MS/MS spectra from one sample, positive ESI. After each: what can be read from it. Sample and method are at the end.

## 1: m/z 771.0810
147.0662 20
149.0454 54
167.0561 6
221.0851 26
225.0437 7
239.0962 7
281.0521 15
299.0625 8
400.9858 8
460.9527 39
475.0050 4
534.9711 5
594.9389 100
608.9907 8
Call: Likely siloxane background ion. It comes off at 1166 s.

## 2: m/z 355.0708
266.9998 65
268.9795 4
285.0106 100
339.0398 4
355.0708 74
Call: Likely siloxane background ion. It comes off at 1179 s.

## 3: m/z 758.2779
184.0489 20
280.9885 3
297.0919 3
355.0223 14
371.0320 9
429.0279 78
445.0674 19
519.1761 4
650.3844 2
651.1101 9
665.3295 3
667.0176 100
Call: Likely siloxane background ion. This scan alone may not settle the call. It comes off at 1107 s.

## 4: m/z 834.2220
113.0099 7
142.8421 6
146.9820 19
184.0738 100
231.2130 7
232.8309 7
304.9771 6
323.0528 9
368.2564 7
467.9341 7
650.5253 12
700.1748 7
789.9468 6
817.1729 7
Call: Likely siloxane background ion. This scan alone may not settle the call. It comes off at 1190 s.

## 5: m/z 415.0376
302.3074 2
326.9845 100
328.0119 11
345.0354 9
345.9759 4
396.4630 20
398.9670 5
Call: Likely inorganic or metal-containing ion. This scan alone may not settle the call. It comes off at 1121 s.

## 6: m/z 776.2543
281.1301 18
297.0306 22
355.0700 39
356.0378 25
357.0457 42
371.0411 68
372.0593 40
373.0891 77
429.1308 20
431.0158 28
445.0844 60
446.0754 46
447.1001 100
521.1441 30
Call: Likely siloxane background ion. This scan alone may not settle the call. It comes off at 1184 s.

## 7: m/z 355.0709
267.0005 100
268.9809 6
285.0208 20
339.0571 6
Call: Likely siloxane background ion. This scan alone may not settle the call. It comes off at 1137 s.

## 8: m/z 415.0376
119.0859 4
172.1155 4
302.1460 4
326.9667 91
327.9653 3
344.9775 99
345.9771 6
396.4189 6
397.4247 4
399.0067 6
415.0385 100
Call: Likely inorganic or metal-containing ion. It comes off at 1121 s.

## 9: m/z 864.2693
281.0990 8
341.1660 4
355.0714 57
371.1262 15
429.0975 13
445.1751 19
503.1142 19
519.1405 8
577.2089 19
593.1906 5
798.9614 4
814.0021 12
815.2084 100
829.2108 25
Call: Likely siloxane background ion. This scan alone may not settle the call. It comes off at 1132 s.

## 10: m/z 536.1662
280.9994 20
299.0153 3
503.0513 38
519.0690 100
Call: Likely siloxane background ion. This scan alone may not settle the call. It comes off at 1116 s.

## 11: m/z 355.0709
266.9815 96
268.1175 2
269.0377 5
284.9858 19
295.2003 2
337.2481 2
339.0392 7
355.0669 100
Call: Likely siloxane background ion. This scan alone may not settle the call. It comes off at 1146 s.

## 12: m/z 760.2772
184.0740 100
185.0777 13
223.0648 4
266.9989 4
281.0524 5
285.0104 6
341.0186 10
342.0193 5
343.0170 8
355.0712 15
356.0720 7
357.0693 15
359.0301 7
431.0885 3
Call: Likely siloxane background ion. This scan alone may not settle the call. It comes off at 1108 s.

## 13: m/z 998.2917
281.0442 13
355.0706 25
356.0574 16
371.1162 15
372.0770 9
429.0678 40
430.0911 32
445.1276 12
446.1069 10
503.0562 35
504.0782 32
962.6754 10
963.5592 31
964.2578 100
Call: Likely siloxane background ion. This scan alone may not settle the call. It comes off at 1134 s.

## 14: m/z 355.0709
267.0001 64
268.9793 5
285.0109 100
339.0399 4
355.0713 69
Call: Likely siloxane background ion. It comes off at 1137 s.

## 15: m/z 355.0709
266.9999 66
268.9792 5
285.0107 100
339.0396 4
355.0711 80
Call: Likely siloxane background ion. It comes off at 1127 s.

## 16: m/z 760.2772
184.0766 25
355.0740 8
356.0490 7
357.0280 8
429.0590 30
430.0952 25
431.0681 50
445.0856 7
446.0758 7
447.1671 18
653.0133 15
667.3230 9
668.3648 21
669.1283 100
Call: Likely siloxane background ion. This scan alone may not settle the call. It comes off at 1108 s.

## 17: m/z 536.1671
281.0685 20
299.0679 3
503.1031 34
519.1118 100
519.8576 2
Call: Likely siloxane background ion. This scan alone may not settle the call. It comes off at 1125 s.

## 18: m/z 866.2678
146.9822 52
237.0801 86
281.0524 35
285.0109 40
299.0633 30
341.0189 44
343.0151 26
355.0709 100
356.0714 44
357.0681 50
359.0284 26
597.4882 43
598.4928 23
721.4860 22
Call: No confident formula. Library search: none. It comes off at 1123 s.

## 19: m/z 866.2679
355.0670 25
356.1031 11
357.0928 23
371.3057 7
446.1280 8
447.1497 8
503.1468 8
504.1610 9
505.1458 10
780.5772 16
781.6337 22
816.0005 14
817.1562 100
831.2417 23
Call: Likely siloxane background ion. This scan alone may not settle the call. It comes off at 1132 s.

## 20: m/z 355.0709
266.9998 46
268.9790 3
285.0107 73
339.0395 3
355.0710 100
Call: Likely siloxane background ion. It comes off at 1146 s.

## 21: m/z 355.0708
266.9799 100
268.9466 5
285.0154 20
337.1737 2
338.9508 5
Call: Likely siloxane background ion. This scan alone may not settle the call. It comes off at 1179 s.

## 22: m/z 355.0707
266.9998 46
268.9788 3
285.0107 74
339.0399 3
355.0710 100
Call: Likely siloxane background ion. It comes off at 1188 s.

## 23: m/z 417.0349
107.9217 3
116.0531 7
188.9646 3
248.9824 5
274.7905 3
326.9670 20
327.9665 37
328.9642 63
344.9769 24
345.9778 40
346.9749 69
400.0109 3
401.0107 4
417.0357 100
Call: Likely inorganic or metal-containing ion. It comes off at 1118 s.

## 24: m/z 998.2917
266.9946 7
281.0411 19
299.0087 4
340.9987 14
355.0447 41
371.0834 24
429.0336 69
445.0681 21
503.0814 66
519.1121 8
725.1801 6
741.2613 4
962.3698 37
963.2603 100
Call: Likely siloxane background ion. This scan alone may not settle the call. It comes off at 1135 s.

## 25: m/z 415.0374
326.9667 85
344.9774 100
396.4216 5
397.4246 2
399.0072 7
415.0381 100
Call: Likely inorganic or metal-containing ion. It comes off at 1111 s.

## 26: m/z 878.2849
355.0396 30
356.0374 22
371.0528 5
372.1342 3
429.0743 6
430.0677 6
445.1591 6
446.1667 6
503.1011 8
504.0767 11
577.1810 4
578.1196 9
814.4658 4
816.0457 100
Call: Likely siloxane background ion. This scan alone may not settle the call. It comes off at 1176 s.

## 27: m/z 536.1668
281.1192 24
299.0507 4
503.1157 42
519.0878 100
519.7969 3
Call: Likely siloxane background ion. This scan alone may not settle the call. It comes off at 1108 s.

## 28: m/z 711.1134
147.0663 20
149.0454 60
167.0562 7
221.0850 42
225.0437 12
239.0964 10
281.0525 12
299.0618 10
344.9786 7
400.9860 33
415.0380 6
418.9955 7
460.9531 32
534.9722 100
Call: Likely siloxane background ion. It comes off at 1196 s.

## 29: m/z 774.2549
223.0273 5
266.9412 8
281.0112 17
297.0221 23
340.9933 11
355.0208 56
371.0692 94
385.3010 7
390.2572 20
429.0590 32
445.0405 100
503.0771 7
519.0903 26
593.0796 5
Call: Likely siloxane background ion. This scan alone may not settle the call. It comes off at 1183 s.

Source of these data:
Sample origin: Homo sapiens
Instrument: LTQ Velos ETD
Preparation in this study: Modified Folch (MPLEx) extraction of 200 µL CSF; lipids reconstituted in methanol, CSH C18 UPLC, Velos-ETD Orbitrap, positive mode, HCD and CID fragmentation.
Run details: clinical group: reference population (no known metabolic disease); method: lipidomics LC-MS/MS positive mode; material: cerebrospinal fluid
Data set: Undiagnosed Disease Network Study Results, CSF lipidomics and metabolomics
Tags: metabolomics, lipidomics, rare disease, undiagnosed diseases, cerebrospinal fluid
